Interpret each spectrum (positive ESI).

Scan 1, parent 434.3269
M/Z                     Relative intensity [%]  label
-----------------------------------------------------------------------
60.0561                 9
70.0654                 57
72.0811                 9
79.0546                 9                       C6H7+
81.0702                 16                      C6H9+
84.0813                 11
89.0596                 10
93.0701                 14                      C7H9+
95.0857                 34                      C7H11+
107.0858                32                      C8H11+
109.1012                31                      C8H13+
112.0869                14
115.0864                12
116.0710                55
119.0858                44                      C9H11+
120.0891                14
121.1012                31                      C9H13+
133.1012                9                       C10H13+
135.0806                11                      C9H11O+
135.1168                13                      C10H15+
136.0847                10
147.1174                9                       C11H15+
158.0925                100
159.1169                9                       C12H15+
161.1327                9                       C12H17+
175.1193                53
353.1966                9
376.2839                12                      C23H38NO3+ (loss of C3H6O)
Composition C26H44NO4+; not identified further. A better scan would help confirm this. Retention 4.8 min.

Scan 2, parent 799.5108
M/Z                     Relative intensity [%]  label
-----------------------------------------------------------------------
85.0286                 50                      C4H5O2+
97.0286                 26                      C5H5O2+
115.0392                6                       C5H7O3+
127.0392                25                      C6H7O3+
157.0500                21                      C7H9O4+
175.0604                100                     C7H11O5+
176.0636                8
411.2518                6
Tentative composition C48H72NaO8+. A better scan would help confirm this. Retention 4.8 min.
Ranked candidates for C24H36O4 [2M+Na]+: 9(11),(5beta)-Cholenic acid-3alpha-ol-12-one, CC(CCC(=O)O)C1CCC2C3CCC4CC(O)CCC4(C)C3=CC(=O)C12C (0.07); COC1CCC2(C)C(CCC3C2CCC2(C)C(C4=CC(=O)OC4)CCC32O)C1 (0.03); not listed (0.90)

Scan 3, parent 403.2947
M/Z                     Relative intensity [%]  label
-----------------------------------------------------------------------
59.0607                 4                       C2H7N2+
67.0546                 13                      C5H7+
69.0701                 10                      C5H9+
72.0811                 7                       C4H10N+
81.0701                 21                      C6H9+
83.0858                 6                       C6H11+
87.0447                 4                       C4H7O2+
95.0858                 15                      C7H11+
109.1013                13                      C8H13+
114.0916                32                      C6H12NO+
119.0857                4                       C9H11+
123.1167                5                       C9H15+
131.1178                21                      C6H15N2O+
147.0805                14                      C10H11O+
149.0964                6                       C10H13O+
151.0753                6                       C9H11O2+
163.0757                6                       C10H11O2+
175.0753                7                       C11H11O2+
175.1118                5                       C12H15O+
185.1341                4
189.0923                4                       C12H13O2+
245.1903                12                      C17H25O+
247.1718                4
255.1766                5
273.1851                12                      C18H25O2+
283.1918                6                       C19H25NO+•
344.2592                5                       C22H34NO2+ (loss of C2H5NO)
403.2937                100                     C24H39N2O3+ precursor
Tentative composition C24H39N2O3+. Retention 4.8 min.

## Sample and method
Organism: Mus musculus
Instrument: QExactive
Sample: material: feces; time: 2 weeks; strain: DBA/2J
Study: Mouse Paroxetine administration
Keywords: fecal metabolome, paroxetine, mouse
